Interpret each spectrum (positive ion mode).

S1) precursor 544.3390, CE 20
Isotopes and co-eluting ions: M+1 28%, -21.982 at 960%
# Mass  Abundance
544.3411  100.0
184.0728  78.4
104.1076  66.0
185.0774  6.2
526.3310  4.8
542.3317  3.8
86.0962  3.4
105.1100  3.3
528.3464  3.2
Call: Likely the lipid LPC 20:4 (C28H50NO7P, [M+H]+). Confidence 0.87. RT = 4.4 min.
Annotated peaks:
- 86.0962 = C5H12N+
- 104.1076 = C5H14NO+
- 184.0728 = C5H15NO4P+
- 526.3310 = C28H49NO6P+ (loss of H2O)
- 544.3411 = C28H51NO7P+ precursor

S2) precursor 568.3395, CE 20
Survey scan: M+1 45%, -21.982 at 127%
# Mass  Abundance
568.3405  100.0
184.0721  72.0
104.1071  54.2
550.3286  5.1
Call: Ion C30H51NO7P+, likely [M+H]+ of C30H50NO7P; structure open. Likely class: Glycerophospholipids. Confidence 0.85. RT = 4.4 min.
Annotated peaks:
- 104.1071 = C5H14NO+
- 184.0721 = C5H15NO4P+
- 550.3286 = C30H49NO6P+ (loss of H2O)
- 568.3405 = C30H51NO7P+ precursor

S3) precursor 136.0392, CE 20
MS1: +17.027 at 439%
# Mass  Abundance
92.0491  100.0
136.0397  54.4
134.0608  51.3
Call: Ion formula probably C7H6NO2+. Confidence 0.72. RT = 4.5 min.
Annotated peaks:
- 92.0491 = C6H6N+ (loss of CO2)
- 136.0397 = C7H6NO2+ precursor

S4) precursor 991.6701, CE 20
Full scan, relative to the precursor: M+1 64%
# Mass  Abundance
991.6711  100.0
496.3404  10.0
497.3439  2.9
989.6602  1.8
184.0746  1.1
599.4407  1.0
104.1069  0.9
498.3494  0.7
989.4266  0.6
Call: Ion formula probably C48H101N2O14P2+. Confidence 0.62. RT = 4.5 min.
Annotated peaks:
- 104.1069 = C5H14NO+
- 991.6711 = C48H101N2O14P2+ precursor

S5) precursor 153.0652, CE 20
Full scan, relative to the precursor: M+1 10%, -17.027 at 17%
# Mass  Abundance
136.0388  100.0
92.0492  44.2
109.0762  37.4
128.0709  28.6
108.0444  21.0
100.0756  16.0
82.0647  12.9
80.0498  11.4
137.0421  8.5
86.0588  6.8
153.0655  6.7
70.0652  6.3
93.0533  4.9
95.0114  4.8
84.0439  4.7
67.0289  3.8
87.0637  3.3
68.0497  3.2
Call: Ion C7H9N2O2+, likely [M+H]+ of C7H8N2O2; structure open. Likely class: Pyridines and derivatives. Confidence 0.89. RT = 4.5 min.
Possible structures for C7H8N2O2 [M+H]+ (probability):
- 42% N1-Methyl-4-pyridone-3-carboxamide, Cn1ccc(=O)c(C(N)=O)c1
- 6% 3,5-diaminobenzoic acid, Nc1cc(N)cc(C(=O)O)c1
- 52% other
Annotated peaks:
- 70.0652 = C4H8N+ (loss of C3HNO2)
- 80.0498 = C5H6N+ (loss of C2H3NO2)
- 82.0647 = C5H8N+ (loss of C2HNO2)
- 84.0439 = C4H6NO+ (loss of C3H3NO)
- 86.0588 = C4H8NO+ (loss of C3HNO)
- 92.0492 = C6H6N+ (loss of CH3NO2)
- 95.0114 = C5H3O2+ (loss of C2H6N2)
- 108.0444 = C6H6NO+ (loss of CH3NO)
- 109.0762 = C6H9N2+ (loss of CO2)
- 136.0388 = C7H6NO2+ (loss of NH3)
- 153.0655 = C7H9N2O2+ precursor

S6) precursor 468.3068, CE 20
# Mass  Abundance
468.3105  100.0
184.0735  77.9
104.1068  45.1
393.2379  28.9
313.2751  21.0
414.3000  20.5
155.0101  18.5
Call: Ion formula probably C22H47NO7P+. Likely class: Glycerophospholipids. Confidence 0.78. RT = 4.6 min.
Annotated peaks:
- 104.1068 = C5H14NO+
- 155.0101 = C3H8O5P+
- 313.2751 = C19H37O3+
- 393.2379 = C19H38O6P+ (loss of C3H9NO)
- 414.3000 = C19H45NO6P+ (loss of C3H2O)
- 468.3105 = C22H47NO7P+ precursor

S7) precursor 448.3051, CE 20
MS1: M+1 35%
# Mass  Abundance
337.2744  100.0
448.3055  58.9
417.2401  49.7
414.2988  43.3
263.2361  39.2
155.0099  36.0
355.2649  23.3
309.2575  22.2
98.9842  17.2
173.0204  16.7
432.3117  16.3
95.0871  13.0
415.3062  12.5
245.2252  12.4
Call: The ion is C26H42NO5+. Likely class: Steroids and steroid derivatives. This scan alone may not settle the call. Confidence 0.90. RT = 4.7 min.
Annotated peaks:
- 95.0871 = C7H11+
- 245.2252 = C18H29+
- 263.2361 = C18H31O+
- 309.2575 = C23H33+
- 337.2744 = C21H37O3+
- 355.2649 = C24H35O2+ (loss of C2H7NO3)
- 448.3055 = C26H42NO5+ precursor

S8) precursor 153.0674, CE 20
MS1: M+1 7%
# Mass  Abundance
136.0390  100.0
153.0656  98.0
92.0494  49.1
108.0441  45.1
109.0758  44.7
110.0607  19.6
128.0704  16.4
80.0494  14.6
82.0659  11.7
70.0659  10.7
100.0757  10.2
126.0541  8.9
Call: Ion C7H9N2O2+, likely [M+H]+ of C7H8N2O2; structure open. Confidence 0.89. RT = 4.7 min.
Possible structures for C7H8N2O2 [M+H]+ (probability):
- 24% N1-Methyl-4-pyridone-3-carboxamide, Cn1ccc(=O)c(C(N)=O)c1
- 76% other
Annotated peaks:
- 70.0659 = C4H8N+ (loss of C3HNO2)
- 80.0494 = C5H6N+ (loss of C2H3NO2)
- 82.0659 = C5H8N+ (loss of C2HNO2)
- 92.0494 = C6H6N+ (loss of CH3NO2)
- 108.0441 = C6H6NO+ (loss of CH3NO)
- 109.0758 = C6H9N2+ (loss of CO2)
- 110.0607 = C6H8NO+ (loss of HNCO)
- 126.0541 = C6H8NO2+ (loss of HCN)
- 136.0390 = C7H6NO2+ (loss of NH3)
- 153.0656 = C7H9N2O2+ precursor

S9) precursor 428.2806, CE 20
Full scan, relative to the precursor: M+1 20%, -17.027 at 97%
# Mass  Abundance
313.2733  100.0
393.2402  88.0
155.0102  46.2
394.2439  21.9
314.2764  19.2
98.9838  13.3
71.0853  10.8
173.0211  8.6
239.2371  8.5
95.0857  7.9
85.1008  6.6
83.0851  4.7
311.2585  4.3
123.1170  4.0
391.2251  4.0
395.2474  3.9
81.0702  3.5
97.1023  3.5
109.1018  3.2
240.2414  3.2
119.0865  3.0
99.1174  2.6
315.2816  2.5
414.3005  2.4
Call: The ion is C19H43NO7P+. Likely class: Glycerophospholipids. Confidence 0.98. RT = 4.7 min.
Annotated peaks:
- 71.0853 = C5H11+
- 83.0851 = C6H11+
- 85.1008 = C6H13+
- 95.0857 = C7H11+
- 98.9838 = H4O4P+
- 123.1170 = C9H15+
- 155.0102 = C3H8O5P+
- 239.2371 = C16H31O+
- 393.2402 = C19H38O6P+ (loss of H2O + NH3)

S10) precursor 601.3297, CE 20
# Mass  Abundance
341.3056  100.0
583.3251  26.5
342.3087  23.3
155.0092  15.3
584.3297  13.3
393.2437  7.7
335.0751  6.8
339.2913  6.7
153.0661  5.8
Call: A weak lead: LPI 18:0, C27H53O12P, [M+H]+. Confidence 0.58. RT = 4.7 min.
Annotated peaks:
- 153.0661 = C5H14O3P+
- 155.0092 = C3H8O5P+
- 335.0751 = C9H20O11P+
- 339.2913 = C21H39O3+
- 341.3056 = C21H41O3+
- 583.3251 = C27H52O11P+ (loss of H2O)

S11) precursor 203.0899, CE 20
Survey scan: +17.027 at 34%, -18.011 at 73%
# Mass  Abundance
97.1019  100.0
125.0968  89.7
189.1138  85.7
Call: Ion formula probably C9H15O5+. This ion alone may not settle the call. Confidence 0.62. RT = 4.8 min.
Annotated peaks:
- 97.1019 = C7H13+
- 125.0968 = C8H13O+ (loss of CH2O4)

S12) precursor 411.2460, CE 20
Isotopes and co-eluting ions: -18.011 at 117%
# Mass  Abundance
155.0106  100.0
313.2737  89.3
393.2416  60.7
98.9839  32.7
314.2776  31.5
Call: Likely the lipid LPA 16:0 (C19H39O7P, [M+H]+). Confidence 0.74. RT = 4.8 min.
Annotated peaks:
- 98.9839 = H4O4P+
- 155.0106 = C3H8O5P+
- 313.2737 = C19H37O3+ (loss of H3PO4)
- 393.2416 = C19H38O6P+ (loss of H2O)

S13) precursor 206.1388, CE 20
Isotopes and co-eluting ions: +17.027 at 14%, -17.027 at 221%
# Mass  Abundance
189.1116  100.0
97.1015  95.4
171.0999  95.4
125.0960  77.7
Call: Tentatively Azelaic acid, O=C(O)CCCCCCCC(=O)O (C9H16O4, [M+NH4]+). Likely class: Fatty Acyls. Confidence 0.68. RT = 4.9 min.
Possible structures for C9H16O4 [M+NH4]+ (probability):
- 68% Azelaic acid, O=C(O)CCCCCCCC(=O)O
- 5% Nonate, CCCCCC(CC(=O)O)C(=O)O
- 27% other
Annotated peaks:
- 97.1015 = C7H13+
- 125.0960 = C8H13O+ (loss of CH7NO3)
- 171.0999 = C9H15O3+ (loss of H2O + NH3)
- 189.1116 = C9H17O4+ (loss of NH3)

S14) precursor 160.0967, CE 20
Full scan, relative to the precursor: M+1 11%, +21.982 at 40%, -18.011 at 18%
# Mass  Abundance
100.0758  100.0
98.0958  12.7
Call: Ion C7H14NO3+, likely [M+H]+ of C7H13NO3; structure open. Confidence 0.95. RT = 5.0 min.
Possible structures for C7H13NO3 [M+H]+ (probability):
- 13% C2:0 N-Acyl 5-aminovaleric acid, CC(=O)NCCCCC(=O)O
- 87% other
Annotated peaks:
- 98.0958 = C6H12N+ (loss of CH2O3)
- 100.0758 = C5H10NO+ (loss of C2H4O2)

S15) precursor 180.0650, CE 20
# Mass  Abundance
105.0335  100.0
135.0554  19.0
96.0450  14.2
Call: [M+H]+ of C9H9NO3, probably Hippuric acid, O=C(O)CNC(=O)c1ccccc1. Likely class: Benzene and substituted derivatives. This scan alone may not settle the call. Confidence 0.87. RT = 5.1 min.
Possible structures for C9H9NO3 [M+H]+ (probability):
- 87% Hippuric acid, O=C(O)CNC(=O)c1ccccc1
- 13% other
Annotated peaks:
- 96.0450 = C5H6NO+ (loss of C4H4O2)
- 105.0335 = C7H5O+ benzoyl

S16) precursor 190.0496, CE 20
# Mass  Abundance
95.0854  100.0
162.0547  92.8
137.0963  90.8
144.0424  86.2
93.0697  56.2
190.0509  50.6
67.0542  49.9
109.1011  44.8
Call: The ion is C10H8NO3+. This scan alone may not settle the call. Some main peaks are unassigned, so the spectrum may be mixed. RT = 5.2 min

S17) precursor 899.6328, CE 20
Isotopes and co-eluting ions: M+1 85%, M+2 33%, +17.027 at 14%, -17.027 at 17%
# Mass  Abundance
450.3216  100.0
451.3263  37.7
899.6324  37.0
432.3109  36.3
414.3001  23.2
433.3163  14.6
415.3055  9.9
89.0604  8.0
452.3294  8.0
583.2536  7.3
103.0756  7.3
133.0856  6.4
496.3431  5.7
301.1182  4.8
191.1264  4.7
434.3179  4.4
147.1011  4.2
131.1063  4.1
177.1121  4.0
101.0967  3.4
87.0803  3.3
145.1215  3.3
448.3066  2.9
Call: The ion is C52H87N2O10+. This scan alone may not settle the call. Confidence 0.98. RT = 5.3 min.
Annotated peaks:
- 103.0756 = C5H11O2+
- 131.1063 = C7H15O2+
- 147.1011 = C7H15O3+
- 191.1264 = C9H19O4+
- 301.1182 = C16H17N2O4+
- 414.3001 = C26H40NO3+
- 432.3109 = C26H42NO4+
- 450.3216 = C26H44NO5+
- 899.6324 = C52H87N2O10+ precursor

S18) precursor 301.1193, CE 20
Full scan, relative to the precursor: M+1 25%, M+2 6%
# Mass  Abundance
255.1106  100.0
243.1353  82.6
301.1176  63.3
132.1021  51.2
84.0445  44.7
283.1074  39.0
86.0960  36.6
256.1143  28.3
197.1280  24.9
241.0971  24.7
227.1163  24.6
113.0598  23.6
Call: Ion formula probably C16H17N2O4+. This ion alone may not settle the call. Confidence 0.74. RT = 5.3 min.
Annotated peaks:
- 84.0445 = C4H6NO+
- 113.0598 = C6H9O2+
- 227.1163 = C14H15N2O+ (loss of C2H2O3)
- 241.0971 = C14H13N2O2+ (loss of C2H4O2)
- 255.1106 = C15H15N2O2+ (loss of CH2O2)
- 283.1074 = C16H15N2O3+ (loss of H2O)
- 301.1176 = C16H17N2O4+ precursor

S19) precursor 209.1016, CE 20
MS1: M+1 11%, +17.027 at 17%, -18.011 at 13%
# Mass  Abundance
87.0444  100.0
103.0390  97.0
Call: The ion is C8H17O6+. Confidence 0.99. RT = 5.5 min.
Annotated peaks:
- 87.0444 = C4H7O2+
- 103.0390 = C4H7O3+

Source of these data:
Organism: Homo sapiens
MS platform: Bruker Impact II QqTOF
Sample metadata: material: serum; method: HILIC; SeQuant ZIC-pHILIC Column; Bruker Impact II QqTOF; clinical group: compensated NAFLD-related cirrhosis; chromatography: HILIC; SeQuant ZIC-pHILIC Column
Study: Cirrhosis-related metabolomics study
